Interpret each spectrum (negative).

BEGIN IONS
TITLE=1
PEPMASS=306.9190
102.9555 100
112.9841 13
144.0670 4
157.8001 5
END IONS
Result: Reads as inorganic or metal-containing ion. RT = 844 s Collision energy 25.

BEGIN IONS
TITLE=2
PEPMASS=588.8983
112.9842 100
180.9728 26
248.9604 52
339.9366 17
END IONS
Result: Reads as inorganic or metal-containing ion. RT = 846 s Collision energy 25.

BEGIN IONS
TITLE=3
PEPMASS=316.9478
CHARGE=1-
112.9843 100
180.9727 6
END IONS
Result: Reads as inorganic or metal-containing ion. RT = 846 s Collision energy 25.

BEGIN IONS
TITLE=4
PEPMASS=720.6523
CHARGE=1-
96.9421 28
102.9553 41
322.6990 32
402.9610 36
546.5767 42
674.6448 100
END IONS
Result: Ion formula probably C45H86NO5-. RT = 851 s Collision energy 25.

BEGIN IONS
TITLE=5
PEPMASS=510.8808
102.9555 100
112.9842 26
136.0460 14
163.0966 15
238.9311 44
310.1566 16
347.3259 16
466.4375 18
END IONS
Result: Reads as inorganic or metal-containing ion. This scan alone may not settle the call. RT = 844 s Collision energy 25.

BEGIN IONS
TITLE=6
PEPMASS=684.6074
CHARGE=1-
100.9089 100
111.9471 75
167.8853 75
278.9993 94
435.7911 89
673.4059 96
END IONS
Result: Reads as inorganic or metal-containing ion. RT = 849 s Collision energy 25.

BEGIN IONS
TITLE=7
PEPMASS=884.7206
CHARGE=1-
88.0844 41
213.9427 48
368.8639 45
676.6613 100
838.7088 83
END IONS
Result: Ion formula probably C51H98NO10-. RT = 848 s Collision energy 25.

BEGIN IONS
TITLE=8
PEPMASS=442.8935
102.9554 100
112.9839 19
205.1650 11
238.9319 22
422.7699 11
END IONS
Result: Reads as inorganic or metal-containing ion. RT = 843 s Collision energy 25.

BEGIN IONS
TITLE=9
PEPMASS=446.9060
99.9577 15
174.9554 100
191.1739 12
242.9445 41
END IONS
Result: Reads as inorganic or metal-containing ion. RT = 846 s Collision energy 25.

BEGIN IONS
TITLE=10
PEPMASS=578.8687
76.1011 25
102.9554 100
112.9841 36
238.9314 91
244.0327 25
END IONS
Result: Reads as inorganic or metal-containing ion. RT = 846 s Collision energy 25.

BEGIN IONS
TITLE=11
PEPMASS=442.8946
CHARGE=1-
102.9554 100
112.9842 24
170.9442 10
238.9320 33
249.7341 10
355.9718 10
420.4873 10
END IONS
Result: Reads as inorganic or metal-containing ion. RT = 851 s Collision energy 25.

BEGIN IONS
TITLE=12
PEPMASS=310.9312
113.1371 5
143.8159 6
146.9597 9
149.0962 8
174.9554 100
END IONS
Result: Reads as inorganic or metal-containing ion. RT = 844 s Collision energy 25.

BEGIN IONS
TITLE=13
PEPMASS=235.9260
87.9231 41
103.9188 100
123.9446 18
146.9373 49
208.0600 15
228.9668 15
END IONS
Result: Reads as inorganic or metal-containing ion. RT = 851 s Collision energy 25.

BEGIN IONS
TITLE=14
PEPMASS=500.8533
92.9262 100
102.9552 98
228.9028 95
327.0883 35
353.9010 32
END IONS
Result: Reads as inorganic or metal-containing ion. RT = 848 s Collision energy 25.

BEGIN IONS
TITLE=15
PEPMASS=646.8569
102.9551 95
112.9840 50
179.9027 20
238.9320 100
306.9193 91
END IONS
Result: Reads as inorganic or metal-containing ion. RT = 848 s Collision energy 25.

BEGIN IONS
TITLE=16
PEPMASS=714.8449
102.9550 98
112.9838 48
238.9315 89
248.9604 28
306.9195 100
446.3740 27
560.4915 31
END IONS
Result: Reads as salt cluster ion (C10H10O20ClNa10-). RT = 850 s Collision energy 25.

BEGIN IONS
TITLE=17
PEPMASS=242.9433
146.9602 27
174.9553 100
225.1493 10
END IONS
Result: Reads as inorganic or metal-containing ion. This scan alone may not settle the call. RT = 847 s Collision energy 25.

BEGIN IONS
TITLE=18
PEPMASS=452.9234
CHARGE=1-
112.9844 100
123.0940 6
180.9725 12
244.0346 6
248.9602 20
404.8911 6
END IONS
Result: Reads as inorganic or metal-containing ion. RT = 849 s Collision energy 25.

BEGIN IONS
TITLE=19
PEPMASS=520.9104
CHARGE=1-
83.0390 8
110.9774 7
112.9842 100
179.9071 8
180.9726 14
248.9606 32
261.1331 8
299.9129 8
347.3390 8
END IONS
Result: Reads as inorganic or metal-containing ion. RT = 843 s Collision energy 25.

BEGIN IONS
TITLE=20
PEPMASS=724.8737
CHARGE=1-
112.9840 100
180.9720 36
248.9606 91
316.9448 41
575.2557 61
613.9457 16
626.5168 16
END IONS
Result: Reads as salt cluster ion (C11H7O18F6Na8-). RT = 850 s Collision energy 25.

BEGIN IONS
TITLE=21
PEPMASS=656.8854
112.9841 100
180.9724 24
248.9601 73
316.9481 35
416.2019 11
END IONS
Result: Reads as inorganic or metal-containing ion. RT = 848 s Collision energy 25.

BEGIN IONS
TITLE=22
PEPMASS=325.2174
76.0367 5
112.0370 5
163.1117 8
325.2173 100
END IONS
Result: Ion formula C22H29O2-; adduct and structure open. This scan alone may not settle the call. RT = 842 s Collision energy 25.

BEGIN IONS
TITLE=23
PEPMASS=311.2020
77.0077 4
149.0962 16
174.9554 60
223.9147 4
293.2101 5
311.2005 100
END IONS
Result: Ion formula probably C21H27O2-. The spectrum may be mixed. RT = 846 s Collision energy 25.

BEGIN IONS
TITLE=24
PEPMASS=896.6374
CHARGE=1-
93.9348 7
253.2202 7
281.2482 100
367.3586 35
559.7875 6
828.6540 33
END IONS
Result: Probably PE 42:1, C47H92NO8P, as [M-H+HCOONa]-. Another ion of the same compound would help confirm this. RT = 849 s Collision energy 25.

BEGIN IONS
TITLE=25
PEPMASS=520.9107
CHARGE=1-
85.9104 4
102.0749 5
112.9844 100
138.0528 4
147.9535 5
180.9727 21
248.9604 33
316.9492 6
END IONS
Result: Reads as inorganic or metal-containing ion. RT = 851 s Collision energy 25.

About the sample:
Organism or sample type: Homo sapiens
Acquired on: Thermo Q Exactive Orbitrap
Strain: RCC4
Method: negative ion mode
Material: renal cancer cells
Extract: methanol-chloroform lipid extraction
Genotype: STBD1 knockdown (shSTBD1)
Medium: DMEM with 10% fetal bovine serum
Study: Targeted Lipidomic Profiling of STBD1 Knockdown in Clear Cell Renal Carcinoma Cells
